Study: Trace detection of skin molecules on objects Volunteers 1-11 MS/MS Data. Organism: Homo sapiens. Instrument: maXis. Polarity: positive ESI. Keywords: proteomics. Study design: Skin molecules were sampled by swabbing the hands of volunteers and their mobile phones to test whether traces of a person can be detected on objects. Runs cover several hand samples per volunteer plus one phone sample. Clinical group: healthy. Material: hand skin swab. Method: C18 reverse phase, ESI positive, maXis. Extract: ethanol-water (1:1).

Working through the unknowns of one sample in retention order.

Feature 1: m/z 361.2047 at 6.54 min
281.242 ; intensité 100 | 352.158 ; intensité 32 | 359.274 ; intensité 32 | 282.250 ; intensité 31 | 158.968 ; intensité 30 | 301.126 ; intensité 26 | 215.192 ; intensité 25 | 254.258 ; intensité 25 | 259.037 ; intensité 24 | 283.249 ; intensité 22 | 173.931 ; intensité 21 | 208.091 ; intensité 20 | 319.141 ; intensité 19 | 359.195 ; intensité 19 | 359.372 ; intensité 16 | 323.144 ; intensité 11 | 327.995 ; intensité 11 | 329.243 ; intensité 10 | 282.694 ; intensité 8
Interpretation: Tentative composition C21H29O5+. This ion alone may not settle the call. Much of the strong signal is not assigned to this ion.

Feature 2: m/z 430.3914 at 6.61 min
430.391 ; intensité 100 [C25H52NO4+ (precursor)] | 311.296 ; intensité 58 [C20H39O2+ (loss of C5H13NO2)] | 312.298 ; intensité 18 | 313.300 ; intensité 6 | 379.178 ; intensité 2
Interpretation: [M]+ of C25H52NO4; a weak lead is bis(2-hydroxyethyl)-methyl-(2-octadecanoyloxyethyl)azanium, CCCCCCCCCCCCCCCCCC(=O)OCC[N+](C)(CCO)CCO or something close to it. Estimated probability 0.58.
Possible structures (probability): bis(2-hydroxyethyl)-methyl-(2-octadecanoyloxyethyl)azanium, CCCCCCCCCCCCCCCCCC(=O)OCC[N+](C)(CCO)CCO as [M]+ 58% | 2-(2-prop-2-enoxyethoxy)ethyl octadecanoate, C=CCOCCOCCOC(=O)CCCCCCCCCCCCCCCCC as [M+NH4]+ 4% | 2-[2-[2-(methylamino)ethoxy]ethoxy]ethyl octadecanoate, CCCCCCCCCCCCCCCCCC(=O)OCCOCCOCCNC as [M+H]+ 3% | not listed 35%

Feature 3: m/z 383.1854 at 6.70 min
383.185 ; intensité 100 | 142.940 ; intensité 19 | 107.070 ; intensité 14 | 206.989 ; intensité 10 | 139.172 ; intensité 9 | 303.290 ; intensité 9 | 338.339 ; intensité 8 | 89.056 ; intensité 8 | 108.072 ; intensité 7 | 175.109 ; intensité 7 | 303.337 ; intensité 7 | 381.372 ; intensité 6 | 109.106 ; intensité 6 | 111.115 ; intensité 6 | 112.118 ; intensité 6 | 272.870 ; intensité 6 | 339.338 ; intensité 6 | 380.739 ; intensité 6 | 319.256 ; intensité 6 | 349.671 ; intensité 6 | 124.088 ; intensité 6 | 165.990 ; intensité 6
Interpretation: Tentative composition C21H28NaO5+. A better scan would help confirm this.

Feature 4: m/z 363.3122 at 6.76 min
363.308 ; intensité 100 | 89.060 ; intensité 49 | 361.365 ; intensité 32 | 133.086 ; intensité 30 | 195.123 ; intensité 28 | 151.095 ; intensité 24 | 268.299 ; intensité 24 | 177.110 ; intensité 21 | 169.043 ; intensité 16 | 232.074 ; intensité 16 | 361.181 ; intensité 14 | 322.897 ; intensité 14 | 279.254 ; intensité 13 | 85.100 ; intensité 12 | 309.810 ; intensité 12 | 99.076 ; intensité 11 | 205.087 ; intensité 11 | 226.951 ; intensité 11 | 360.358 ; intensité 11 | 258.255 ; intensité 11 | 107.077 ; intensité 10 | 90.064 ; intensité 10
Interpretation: [M+H]+ of C20H42O5; a weak lead is 3,6,9,12-Tetraoxatetracosan-1-ol, CCCCCCCCCCCCOCCOCCOCCOCCO or something close to it.

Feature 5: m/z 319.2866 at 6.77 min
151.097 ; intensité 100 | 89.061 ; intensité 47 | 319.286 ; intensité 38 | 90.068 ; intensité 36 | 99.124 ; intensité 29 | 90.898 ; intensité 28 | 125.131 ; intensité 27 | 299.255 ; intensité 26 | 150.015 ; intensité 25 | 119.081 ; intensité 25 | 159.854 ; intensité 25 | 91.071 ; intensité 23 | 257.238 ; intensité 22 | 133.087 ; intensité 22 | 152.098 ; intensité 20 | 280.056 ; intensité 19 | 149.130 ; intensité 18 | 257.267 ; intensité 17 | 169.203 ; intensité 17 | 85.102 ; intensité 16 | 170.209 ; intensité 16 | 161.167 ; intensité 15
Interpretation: C18H39O4+; most likely C18H38O4 as [M+H]+. No structure assigned.

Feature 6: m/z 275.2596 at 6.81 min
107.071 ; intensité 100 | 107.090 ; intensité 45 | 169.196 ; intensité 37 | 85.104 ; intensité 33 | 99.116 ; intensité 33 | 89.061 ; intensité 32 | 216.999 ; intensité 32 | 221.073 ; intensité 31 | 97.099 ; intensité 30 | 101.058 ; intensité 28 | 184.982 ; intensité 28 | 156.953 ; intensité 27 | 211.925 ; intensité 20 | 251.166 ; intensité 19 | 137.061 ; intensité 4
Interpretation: Tentative composition C16H35O3+.

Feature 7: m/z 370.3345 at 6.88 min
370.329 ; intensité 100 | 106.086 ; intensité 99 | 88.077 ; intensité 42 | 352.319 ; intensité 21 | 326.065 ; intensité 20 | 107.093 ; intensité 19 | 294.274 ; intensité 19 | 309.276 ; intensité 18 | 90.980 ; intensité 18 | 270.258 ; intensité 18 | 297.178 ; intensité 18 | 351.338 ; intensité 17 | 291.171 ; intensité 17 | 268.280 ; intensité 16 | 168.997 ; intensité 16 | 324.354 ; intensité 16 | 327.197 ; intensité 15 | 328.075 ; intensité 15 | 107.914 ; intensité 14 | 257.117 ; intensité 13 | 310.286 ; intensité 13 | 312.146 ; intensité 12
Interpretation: Ion formula C22H44NO3+; adduct and structure open.

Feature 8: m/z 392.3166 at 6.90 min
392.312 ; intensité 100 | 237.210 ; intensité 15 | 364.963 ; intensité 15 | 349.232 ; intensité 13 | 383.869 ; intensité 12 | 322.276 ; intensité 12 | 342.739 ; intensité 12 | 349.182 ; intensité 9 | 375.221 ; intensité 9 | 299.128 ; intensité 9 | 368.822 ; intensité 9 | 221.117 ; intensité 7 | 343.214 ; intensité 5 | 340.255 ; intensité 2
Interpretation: Ion formula C22H43NNaO3+; adduct and structure open. This ion alone may not settle the call.

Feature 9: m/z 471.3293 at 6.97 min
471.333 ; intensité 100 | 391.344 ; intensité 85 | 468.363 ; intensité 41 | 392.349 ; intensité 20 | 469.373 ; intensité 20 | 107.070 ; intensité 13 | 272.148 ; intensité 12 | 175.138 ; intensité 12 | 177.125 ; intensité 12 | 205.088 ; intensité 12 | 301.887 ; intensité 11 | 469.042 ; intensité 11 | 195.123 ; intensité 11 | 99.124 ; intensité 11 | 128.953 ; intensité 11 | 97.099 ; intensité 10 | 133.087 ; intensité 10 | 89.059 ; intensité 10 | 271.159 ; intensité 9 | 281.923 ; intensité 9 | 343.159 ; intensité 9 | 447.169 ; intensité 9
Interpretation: Formula: undetermined. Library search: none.

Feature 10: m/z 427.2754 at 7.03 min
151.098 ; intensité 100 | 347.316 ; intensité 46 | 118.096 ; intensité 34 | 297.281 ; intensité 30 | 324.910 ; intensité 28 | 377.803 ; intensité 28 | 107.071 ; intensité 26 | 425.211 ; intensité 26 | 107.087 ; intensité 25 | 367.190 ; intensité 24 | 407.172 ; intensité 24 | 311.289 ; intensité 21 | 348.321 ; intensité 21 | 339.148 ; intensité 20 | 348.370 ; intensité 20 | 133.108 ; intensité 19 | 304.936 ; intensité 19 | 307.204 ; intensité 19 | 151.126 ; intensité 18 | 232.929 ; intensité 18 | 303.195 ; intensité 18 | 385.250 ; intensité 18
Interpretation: Mass differences fit SO3 to 347.316. Formula: undetermined. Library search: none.

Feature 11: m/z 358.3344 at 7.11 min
282.279 ; intensité 100 [C18H36NO+ (loss of C3H8O2)] | 358.333 ; intensité 59 [C21H44NO3+ (precursor)] | 283.282 ; intensité 29 | 356.281 ; intensité 8 | 120.102 ; intensité 8 [C5H14NO2+] | 340.314 ; intensité 6 | 284.288 ; intensité 6 | 282.321 ; intensité 5
Interpretation: Tentative composition C21H44NO3+. Estimated probability 0.87.

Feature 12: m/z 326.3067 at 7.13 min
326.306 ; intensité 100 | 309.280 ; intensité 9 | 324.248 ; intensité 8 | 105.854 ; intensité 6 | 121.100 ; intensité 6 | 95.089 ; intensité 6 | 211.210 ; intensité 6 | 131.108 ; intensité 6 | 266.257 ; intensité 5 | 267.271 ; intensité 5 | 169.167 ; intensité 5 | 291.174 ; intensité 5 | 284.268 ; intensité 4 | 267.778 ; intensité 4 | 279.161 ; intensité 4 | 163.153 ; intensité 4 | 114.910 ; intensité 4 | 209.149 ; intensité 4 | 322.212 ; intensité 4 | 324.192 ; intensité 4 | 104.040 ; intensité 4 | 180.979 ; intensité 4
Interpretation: Tentative composition C20H40NO2+.

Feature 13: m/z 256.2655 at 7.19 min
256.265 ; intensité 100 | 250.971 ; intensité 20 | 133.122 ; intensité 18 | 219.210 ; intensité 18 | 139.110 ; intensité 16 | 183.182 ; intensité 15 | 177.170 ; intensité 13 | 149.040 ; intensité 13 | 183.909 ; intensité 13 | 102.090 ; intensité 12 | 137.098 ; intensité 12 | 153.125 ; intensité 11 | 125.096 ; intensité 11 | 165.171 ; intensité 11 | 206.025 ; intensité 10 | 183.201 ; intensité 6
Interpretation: Tentative composition C16H34NO+. The call may need more than this one scan.

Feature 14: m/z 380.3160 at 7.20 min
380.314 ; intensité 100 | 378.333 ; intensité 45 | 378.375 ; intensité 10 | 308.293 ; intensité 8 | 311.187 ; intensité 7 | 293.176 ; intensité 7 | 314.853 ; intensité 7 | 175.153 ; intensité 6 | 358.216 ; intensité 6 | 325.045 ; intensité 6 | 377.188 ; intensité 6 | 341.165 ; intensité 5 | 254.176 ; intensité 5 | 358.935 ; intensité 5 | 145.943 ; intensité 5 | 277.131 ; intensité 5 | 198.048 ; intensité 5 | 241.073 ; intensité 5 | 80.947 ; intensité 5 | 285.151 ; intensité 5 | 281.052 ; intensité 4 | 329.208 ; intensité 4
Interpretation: Tentative composition C21H43NNaO3+. This ion alone may not settle the call.

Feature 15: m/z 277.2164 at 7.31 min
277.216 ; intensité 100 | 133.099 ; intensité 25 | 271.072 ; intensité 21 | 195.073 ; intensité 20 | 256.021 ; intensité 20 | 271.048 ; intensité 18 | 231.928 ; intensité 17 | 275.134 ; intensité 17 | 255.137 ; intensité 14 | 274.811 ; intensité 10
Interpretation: Ion formula C16H30NaO2+; adduct and structure open. This ion alone may not settle the call.

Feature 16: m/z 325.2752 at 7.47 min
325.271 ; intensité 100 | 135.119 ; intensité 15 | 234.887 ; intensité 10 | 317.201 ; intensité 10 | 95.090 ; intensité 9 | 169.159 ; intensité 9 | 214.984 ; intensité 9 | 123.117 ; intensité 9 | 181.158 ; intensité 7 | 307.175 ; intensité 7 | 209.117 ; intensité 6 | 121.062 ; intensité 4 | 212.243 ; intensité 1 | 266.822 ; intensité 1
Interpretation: Formula: undetermined. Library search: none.

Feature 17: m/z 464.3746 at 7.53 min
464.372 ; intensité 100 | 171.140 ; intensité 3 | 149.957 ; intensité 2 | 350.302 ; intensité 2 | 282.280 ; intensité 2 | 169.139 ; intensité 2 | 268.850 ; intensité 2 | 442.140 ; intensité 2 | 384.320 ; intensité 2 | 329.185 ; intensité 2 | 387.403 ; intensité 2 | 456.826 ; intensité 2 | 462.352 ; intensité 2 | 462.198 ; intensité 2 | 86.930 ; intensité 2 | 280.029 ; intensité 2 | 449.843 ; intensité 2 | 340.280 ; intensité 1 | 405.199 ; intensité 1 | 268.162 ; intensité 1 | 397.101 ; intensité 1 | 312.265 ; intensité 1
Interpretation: Tentative composition C26H51NNaO4+. This ion alone may not settle the call.

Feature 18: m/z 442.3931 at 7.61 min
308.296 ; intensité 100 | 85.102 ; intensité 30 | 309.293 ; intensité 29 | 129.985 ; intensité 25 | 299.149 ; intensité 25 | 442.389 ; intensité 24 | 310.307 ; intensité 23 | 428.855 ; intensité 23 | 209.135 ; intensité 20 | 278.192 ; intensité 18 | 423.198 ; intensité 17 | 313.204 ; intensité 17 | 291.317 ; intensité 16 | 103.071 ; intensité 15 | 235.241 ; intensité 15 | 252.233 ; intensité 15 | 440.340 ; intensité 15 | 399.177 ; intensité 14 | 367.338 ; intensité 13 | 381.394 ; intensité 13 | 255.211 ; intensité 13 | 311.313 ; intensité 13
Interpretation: Tentative composition C26H52NO4+.

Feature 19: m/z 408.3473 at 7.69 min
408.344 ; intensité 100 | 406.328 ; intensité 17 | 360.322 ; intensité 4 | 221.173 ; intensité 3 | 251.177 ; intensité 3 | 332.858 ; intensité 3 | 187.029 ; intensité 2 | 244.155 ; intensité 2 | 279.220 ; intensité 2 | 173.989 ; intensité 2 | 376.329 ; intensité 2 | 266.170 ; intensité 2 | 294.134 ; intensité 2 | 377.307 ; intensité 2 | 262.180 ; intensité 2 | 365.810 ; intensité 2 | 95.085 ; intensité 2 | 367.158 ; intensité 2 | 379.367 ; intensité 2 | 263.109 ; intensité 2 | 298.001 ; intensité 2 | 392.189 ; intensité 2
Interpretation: Tentative composition C23H47NNaO3+. This ion alone may not settle the call.

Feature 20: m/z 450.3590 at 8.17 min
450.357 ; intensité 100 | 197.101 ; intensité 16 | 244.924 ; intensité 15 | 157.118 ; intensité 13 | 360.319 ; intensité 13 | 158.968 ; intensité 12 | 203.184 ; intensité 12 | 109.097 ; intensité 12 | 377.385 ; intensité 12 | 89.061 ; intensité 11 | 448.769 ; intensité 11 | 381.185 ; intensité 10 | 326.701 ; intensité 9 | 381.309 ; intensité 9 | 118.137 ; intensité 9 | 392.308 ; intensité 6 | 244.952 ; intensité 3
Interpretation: Tentative composition C27H48NO4+. A better scan would help confirm this.

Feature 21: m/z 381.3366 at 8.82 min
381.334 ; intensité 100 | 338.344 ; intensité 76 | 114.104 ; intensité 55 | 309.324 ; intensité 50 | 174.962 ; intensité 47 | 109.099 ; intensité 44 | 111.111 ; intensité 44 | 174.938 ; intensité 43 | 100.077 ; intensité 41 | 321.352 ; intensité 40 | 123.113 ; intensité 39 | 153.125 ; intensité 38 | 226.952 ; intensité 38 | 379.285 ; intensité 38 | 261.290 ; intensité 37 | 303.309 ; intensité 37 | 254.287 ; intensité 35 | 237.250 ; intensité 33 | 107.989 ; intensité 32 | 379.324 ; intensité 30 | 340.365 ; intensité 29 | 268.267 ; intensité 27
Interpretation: Formula: undetermined. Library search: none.

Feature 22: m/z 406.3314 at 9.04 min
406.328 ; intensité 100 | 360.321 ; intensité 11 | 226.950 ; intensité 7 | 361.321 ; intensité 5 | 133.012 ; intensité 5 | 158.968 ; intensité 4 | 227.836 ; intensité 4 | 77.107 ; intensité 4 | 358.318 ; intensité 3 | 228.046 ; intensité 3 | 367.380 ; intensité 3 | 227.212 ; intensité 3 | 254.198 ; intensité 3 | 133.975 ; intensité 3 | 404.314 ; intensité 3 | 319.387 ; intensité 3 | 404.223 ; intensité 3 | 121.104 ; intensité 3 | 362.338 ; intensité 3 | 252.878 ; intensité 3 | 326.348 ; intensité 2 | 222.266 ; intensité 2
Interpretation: Ion formula C23H45NNaO3+; adduct and structure open. This ion alone may not settle the call.
